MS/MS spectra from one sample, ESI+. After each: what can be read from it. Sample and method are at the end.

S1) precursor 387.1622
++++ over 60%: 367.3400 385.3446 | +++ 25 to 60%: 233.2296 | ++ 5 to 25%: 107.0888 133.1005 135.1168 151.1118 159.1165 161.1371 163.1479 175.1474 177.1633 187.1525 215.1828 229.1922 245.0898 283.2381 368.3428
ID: Low-mass fragments fit 163.1479 C12H19+, 159.1165 C12H15+, 151.1118 C10H15O+, 135.1168 C10H15+, 133.1005 C10H13+. Retention time: 6.9 min.

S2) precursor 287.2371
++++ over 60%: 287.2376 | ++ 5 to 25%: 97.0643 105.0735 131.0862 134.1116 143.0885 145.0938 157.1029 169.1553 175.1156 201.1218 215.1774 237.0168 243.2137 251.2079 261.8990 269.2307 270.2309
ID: C20H31O+; most likely C20H30O as [M+H]+. No structure assigned. Retention time: 7.0 min.

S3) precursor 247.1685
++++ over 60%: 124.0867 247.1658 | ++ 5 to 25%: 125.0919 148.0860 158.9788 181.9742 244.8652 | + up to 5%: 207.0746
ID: Possibly a dimer of the ion at 124.0867. Ranked ion formulas (unconfirmed): C16H23O2+ 0.32. Retention time: 9.9 min.

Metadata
Organism: Mus musculus
MS platform: maXis
This injection: health: autism spectrum disorder model
Study: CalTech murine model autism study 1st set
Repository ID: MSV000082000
